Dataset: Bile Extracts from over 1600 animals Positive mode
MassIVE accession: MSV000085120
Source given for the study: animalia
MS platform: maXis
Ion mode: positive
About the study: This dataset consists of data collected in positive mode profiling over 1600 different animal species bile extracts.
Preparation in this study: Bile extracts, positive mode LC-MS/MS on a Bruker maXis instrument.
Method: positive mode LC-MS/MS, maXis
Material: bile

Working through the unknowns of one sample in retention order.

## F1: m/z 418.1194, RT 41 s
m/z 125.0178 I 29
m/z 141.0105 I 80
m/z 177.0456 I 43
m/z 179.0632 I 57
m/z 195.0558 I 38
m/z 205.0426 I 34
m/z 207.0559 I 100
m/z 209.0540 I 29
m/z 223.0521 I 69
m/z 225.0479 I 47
Ranked ion formulas (unconfirmed): C20H18F2N3O5+ (score 0.09, explains 100%).

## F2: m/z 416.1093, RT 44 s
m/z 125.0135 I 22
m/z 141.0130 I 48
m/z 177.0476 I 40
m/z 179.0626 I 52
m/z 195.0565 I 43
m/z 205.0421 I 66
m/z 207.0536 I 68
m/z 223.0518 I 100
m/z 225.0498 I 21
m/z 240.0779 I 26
Ranked ion formulas (unconfirmed): C16H22N3O8S+ (score 0.09, explains 100%). Mass differences fit C6H8O6 to 240.0779.

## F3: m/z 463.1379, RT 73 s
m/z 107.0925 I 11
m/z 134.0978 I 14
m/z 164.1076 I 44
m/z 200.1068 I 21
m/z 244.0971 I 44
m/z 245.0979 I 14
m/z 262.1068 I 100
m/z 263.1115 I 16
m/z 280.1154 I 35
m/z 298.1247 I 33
Unknown.

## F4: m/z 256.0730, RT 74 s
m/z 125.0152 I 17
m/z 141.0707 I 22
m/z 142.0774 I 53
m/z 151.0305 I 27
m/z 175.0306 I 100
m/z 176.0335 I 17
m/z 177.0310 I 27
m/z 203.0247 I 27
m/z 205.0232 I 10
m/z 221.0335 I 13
Ranked ion formulas (unconfirmed): C11H15NO4P+ (score 0.85, explains 81%); C13H10N3O3+ (score 0.10, explains 73%). The first would be C11H14NO4P as [M+H]+.

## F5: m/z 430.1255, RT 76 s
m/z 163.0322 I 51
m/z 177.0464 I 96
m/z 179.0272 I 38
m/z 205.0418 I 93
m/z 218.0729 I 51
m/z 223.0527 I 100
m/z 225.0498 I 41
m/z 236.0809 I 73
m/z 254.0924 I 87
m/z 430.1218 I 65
Likely formula C19H24ClNO8 ([M+H]+, ion C19H25ClNO8+).
Annotated peaks: 163.0322 C10H8Cl+ | 177.0464 C11H10Cl+ | 179.0272 C10H8ClO+ | 205.0418 C12H10ClO+ | 218.0729 C13H13ClN+ | 254.0924 C13H17ClNO2+ | 430.1218 C19H25ClNO8+ (precursor)
Candidates for C19H24ClNO8 [M+H]+, with the chance of each: CNC1(c2ccccc2Cl)CCCC(OC2OC(C(=O)O)C(O)C(O)C2O)C1=O (in silico), p=0.13 | CNC1(c2ccccc2Cl)CC(OC2OC(C(=O)O)C(O)C(O)C2O)CCC1=O (in silico), p=0.05 | none of these, p=0.82

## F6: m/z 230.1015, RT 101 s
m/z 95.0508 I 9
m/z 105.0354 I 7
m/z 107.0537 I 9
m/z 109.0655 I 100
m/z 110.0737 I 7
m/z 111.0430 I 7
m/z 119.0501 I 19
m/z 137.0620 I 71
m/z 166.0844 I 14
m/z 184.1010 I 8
Best ion formula, uncertain: C10H16NO5+.
Annotated peaks: 95.0508 C6H7O+ | 109.0655 C7H9O+ | 111.0430 C6H7O2+ | 119.0501 C8H7O+

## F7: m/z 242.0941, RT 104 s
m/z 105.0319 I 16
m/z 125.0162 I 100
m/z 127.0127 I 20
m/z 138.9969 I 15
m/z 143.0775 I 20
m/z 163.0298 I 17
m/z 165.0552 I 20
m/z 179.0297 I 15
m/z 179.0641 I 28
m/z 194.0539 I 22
Best ion formula, uncertain: C12H17ClNO2+. Another ion of the same compound would help confirm this.
Annotated peaks: 105.0319 C7H5O+ | 125.0162 C7H6Cl+ | 163.0298 C10H8Cl+ | 179.0641 C11H12Cl+

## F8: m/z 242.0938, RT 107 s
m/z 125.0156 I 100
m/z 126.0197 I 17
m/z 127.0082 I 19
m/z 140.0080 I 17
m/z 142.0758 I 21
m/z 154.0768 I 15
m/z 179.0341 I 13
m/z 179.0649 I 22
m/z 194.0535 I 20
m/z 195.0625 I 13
Best ion formula, uncertain: C12H17ClNO2+. Another ion of the same compound would help confirm this.

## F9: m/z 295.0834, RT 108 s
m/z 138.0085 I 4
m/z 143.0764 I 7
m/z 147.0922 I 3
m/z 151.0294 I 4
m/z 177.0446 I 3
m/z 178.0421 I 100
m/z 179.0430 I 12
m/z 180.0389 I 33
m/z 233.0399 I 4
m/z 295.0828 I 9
Likely formula C14H15ClN2O3 ([M+H]+, ion C14H16ClN2O3+).
Annotated peaks: 178.0421 C10H9ClN+ | 295.0828 C14H16ClN2O3+ (precursor)
Candidates for C14H15ClN2O3 [M+H]+, with the chance of each: O=C(O)CCC(=O)NCCc1c[nH]c2ccc(Cl)cc12 (in silico), p=0.11 | none of these, p=0.89

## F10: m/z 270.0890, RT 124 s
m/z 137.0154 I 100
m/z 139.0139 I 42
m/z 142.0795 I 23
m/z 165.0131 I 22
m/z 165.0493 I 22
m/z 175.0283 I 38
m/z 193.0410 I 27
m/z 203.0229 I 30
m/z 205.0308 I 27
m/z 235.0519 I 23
Ranked ion formulas (unconfirmed): C11H16N3O3S+ (score 0.46, explains 82%). Mass differences fit H2O + NH3 to 235.0519.

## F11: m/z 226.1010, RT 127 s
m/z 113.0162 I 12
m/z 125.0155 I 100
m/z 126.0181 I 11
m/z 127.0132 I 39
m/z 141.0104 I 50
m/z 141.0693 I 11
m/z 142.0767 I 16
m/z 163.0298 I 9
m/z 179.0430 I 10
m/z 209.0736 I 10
Best ion formula, uncertain: C12H17ClNO+. This spectrum alone may not be enough to confirm it.
Annotated peaks: 113.0162 C6H6Cl+ | 125.0155 C7H6Cl+ | 141.0104 C7H6ClO+ | 163.0298 C10H8Cl+ | 209.0736 C12H14ClO+

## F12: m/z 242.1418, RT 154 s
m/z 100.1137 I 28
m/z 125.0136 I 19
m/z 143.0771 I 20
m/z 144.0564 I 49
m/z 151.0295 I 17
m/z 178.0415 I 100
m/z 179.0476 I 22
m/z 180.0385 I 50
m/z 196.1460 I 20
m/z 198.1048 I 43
By mass alone: 100.1137 C6H14N+.

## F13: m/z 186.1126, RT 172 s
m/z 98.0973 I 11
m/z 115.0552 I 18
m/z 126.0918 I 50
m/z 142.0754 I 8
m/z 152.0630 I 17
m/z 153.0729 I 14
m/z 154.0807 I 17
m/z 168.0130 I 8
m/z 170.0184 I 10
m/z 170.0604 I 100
Best ion formula, uncertain: C9H16NO3+. Much of the strong signal is not assigned to this ion.

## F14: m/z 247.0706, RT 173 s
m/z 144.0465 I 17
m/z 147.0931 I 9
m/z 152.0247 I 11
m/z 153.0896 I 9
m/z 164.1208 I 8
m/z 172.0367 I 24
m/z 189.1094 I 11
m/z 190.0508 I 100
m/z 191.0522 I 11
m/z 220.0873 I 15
Likely formula C12H10N2O4 ([M+H]+, ion C12H11N2O4+). This scan alone may not settle the call.
Annotated peaks: 147.0931 C9H11N2+ | 190.0508 C10H8NO3+

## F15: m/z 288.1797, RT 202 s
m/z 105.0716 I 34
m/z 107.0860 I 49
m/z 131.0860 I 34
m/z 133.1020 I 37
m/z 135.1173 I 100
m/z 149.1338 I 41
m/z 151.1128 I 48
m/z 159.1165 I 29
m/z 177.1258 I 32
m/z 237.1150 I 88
Best ion formula, uncertain: C14H26NO5+. This spectrum alone may not be enough to confirm it.
Annotated peaks: 105.0716 C8H9+ | 107.0860 C8H11+ | 131.0860 C10H11+ | 133.1020 C10H13+ | 135.1173 C10H15+ | 149.1338 C11H17+ | 151.1128 C10H15O+ | 159.1165 C12H15+ | 177.1258 C12H17O+

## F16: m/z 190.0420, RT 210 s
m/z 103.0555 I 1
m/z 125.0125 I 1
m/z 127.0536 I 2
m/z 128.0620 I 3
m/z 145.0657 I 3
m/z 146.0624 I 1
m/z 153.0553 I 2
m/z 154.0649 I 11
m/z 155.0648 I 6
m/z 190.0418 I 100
Best ion formula, uncertain: C11H9ClN+.
Annotated peaks: 103.0555 C8H7+ | 127.0536 C10H7+ | 154.0649 C11H8N+ | 190.0418 C11H9ClN+ (precursor)

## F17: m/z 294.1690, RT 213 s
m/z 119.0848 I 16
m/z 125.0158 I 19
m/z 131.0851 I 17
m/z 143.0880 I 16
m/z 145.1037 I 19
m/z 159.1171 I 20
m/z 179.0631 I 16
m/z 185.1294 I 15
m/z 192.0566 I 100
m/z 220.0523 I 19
Best ion formula, uncertain: C16H24NO4+. Much of the strong signal is not assigned to this ion.

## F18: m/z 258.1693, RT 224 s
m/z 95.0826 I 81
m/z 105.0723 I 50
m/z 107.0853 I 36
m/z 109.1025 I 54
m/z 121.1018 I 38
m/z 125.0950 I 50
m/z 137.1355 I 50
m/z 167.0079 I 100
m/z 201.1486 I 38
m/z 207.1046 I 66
Best ion formula, uncertain: C13H24NO4+. Much of the strong signal is not assigned to this ion.

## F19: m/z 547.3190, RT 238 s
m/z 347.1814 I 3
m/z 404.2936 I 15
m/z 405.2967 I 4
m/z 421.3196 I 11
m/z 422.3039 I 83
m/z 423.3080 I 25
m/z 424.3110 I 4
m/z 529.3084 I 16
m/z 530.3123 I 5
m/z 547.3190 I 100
Ranked ion formulas (unconfirmed): C30H47N2O5S+ (score 0.35, explains 97%). Mass differences fit H2O to 529.3084.

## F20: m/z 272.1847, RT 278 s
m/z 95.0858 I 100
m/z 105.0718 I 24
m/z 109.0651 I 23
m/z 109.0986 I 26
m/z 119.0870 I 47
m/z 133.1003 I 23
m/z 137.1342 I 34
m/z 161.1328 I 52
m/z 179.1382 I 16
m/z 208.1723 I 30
Ranked ion formulas (unconfirmed): C14H26NO4+ (score 0.50, explains 61%). The first would be C14H25NO4 as [M+H]+. Under C14H26NO4+: fragment formulas: 161.1328 C12H17+, 137.1342 C10H17+, 133.1003 C10H13+, 119.0870 C9H11+, 109.0651 C7H9O+, 95.0858 C7H11+.

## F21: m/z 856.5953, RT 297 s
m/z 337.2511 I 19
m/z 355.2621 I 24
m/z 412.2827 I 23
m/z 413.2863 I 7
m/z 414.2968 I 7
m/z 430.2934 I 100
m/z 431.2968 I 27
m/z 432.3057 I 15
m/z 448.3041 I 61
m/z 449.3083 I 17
Best ion formula, uncertain: C50H82NO10+. Class: Steroids and steroid derivatives. This scan alone may not settle the call.
Annotated peaks: 337.2511 C24H33O+ | 355.2621 C24H35O2+ | 412.2827 C26H38NO3+ | 430.2934 C26H40NO4+

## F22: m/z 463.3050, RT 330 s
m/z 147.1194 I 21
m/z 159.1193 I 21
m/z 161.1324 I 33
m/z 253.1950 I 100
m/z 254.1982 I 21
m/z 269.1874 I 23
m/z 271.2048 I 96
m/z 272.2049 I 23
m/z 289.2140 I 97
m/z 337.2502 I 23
Best ion formula, uncertain: C27H43O6+. This scan alone may not settle the call.
Annotated peaks: 161.1324 C12H17+ | 253.1950 C19H25+ | 269.1874 C19H25O+ | 271.2048 C19H27O+ | 289.2140 C19H29O2+ | 337.2502 C24H33O+

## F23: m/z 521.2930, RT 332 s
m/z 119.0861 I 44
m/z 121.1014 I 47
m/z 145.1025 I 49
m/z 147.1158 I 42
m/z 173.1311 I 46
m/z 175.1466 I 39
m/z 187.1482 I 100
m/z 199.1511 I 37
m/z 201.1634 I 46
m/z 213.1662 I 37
By mass alone: 119.0861 C9H11+.

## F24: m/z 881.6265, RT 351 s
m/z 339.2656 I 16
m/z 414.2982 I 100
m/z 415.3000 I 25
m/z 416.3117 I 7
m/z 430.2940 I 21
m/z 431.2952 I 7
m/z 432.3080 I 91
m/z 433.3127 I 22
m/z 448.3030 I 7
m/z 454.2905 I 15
Tentatively CC(CCC(=O)NCC(=O)OC1CCC2(C)C(C1)CC(O)C1C2CCC2(C)C(C(C)CCC(=O)NCC(=O)O)CCC12)C1CCC2C3C(O)CC4CC(O)CCC4(C)C3CCC12C or a related isomer (C52H84N2O9, [M+H]+). Class: Steroids and steroid derivatives.
Annotated peaks: 414.2982 C26H40NO3+ | 430.2940 C26H40NO4+
Candidates for C52H84N2O9 [M+H]+, with the chance of each: CC(CCC(=O)NCC(=O)OC1CCC2(C)C(C1)CC(O)C1C2CCC2(C)C(C(C)CCC(=O)NCC(=O)O)CCC12)C1CCC2C3C(O)CC4CC(O)CCC4(C)C3CCC12C, p=0.34 | CC(CCC(=O)NCC(=O)O)C1CCC2C3C(O)CC4CC(OC(=O)CNC(=O)CCC(C)C5CCC6C7CCC8CC(O)CCC8(C)C7CC(O)C56C)CCC4(C)C3CCC12C, p=0.10 | CC(CCC(=O)NCC(=O)OC1CCC2(C)C(CCC3C2CC(O)C2(C)C(C(C)CCC(=O)NCC(=O)O)CCC32)C1)C1CCC2C3CCC4CC(O)CCC4(C)C3CC(O)C12C, p=0.03 | none of these, p=0.53

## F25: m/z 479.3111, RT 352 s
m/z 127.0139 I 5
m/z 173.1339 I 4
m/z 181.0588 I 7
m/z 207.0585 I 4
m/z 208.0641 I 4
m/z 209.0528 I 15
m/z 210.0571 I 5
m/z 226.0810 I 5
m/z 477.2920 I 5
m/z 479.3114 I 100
Ion formula C29H44NaO4+; adduct and structure open. Another ion of the same compound would help confirm this.

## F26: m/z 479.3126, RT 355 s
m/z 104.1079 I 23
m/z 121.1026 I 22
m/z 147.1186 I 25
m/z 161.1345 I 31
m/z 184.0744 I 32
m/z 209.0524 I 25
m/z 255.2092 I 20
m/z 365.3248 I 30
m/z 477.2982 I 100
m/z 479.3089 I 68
By mass alone: 121.1026 C9H13+, 104.1079 C5H14NO+. Commonly read as 104.1079 (choline), though other structures fit.

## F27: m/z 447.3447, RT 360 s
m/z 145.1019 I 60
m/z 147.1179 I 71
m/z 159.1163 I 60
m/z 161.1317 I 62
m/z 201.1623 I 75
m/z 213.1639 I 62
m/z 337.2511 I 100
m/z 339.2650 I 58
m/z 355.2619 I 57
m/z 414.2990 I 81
Best ion formula, uncertain: C28H47O4+.
Annotated peaks: 145.1019 C11H13+ | 147.1179 C11H15+ | 159.1163 C12H15+ | 161.1317 C12H17+ | 201.1623 C15H21+ | 213.1639 C16H21+

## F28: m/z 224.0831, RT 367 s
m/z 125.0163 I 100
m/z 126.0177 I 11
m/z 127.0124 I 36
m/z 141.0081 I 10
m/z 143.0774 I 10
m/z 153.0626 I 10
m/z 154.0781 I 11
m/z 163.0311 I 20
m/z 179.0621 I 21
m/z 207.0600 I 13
Ion formula C12H15ClNO+; adduct and structure open. Class: Benzene and substituted derivatives. This scan alone may not settle the call.
Annotated peaks: 125.0163 C7H6Cl+ | 163.0311 C10H8Cl+ | 179.0621 C11H12Cl+

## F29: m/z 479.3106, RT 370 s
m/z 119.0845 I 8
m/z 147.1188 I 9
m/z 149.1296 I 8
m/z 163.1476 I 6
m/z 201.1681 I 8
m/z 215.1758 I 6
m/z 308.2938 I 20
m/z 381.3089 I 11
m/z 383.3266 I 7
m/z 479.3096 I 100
Likely formula C29H44O4 ([M+Na]+, ion C29H44NaO4+). Another ion of the same compound would help confirm this.
Annotated peaks: 381.3089 C25H42NaO+ | 479.3096 C29H44NaO4+ (precursor)

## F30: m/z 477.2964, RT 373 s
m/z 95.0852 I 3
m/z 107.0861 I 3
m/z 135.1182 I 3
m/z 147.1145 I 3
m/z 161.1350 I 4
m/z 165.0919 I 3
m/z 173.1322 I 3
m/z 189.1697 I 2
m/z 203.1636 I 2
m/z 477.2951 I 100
Ion formula C29H42NaO4+; adduct and structure open. Another ion of the same compound would help confirm this.
Annotated peaks: 95.0852 C7H11+ | 107.0861 C8H11+ | 135.1182 C10H15+ | 165.0919 C10H13O2+ | 173.1322 C13H17+ | 203.1636 C11H23O3+ | 477.2951 C29H42NaO4+ (precursor)
